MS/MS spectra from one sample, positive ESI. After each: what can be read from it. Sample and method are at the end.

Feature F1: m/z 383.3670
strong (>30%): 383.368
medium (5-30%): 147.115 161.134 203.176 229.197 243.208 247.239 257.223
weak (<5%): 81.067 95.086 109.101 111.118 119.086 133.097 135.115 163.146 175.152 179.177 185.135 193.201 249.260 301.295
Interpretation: Fragments with one fitting formula: 133.097 C5H13N2O2+, 109.101 C8H13+, 95.086 C7H11+. Retention time: 9.5 min.

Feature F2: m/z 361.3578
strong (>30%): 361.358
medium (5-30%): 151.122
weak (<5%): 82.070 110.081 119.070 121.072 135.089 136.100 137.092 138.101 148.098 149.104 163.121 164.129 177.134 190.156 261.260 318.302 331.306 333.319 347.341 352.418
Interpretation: Formula candidates: C24H45N2+, score 0.13. Fragments with one fitting formula: 163.121 C10H15N2+, 151.122 C9H15N2+, 119.070 C5H11O3+. Retention time: 9.7 min.

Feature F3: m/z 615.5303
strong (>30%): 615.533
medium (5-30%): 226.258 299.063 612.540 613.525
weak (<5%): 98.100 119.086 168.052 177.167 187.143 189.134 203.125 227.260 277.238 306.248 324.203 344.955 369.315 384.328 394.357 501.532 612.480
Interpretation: No annotation. Retention time: 9.8 min.

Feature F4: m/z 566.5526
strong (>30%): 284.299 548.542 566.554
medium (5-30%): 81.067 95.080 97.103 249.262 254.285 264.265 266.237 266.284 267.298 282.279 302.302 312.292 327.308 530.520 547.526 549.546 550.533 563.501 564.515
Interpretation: Ion formula probably C36H72NO3+. Retention time: 10.0 min.

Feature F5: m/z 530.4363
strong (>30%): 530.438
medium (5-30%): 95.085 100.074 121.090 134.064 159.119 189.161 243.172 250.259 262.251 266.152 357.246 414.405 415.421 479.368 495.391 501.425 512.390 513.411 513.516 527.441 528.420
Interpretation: Formula candidates: C34H60NOS+, score 0.12. Fragments with one fitting formula: 95.085 C7H11+. Retention time: 10.0 min.

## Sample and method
Source: Homo sapiens
Acquired on: maXis
Method: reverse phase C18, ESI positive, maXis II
Clinical group: healthy
Extract: methanol-water (1:1)
Material: feces
Dataset: twin study
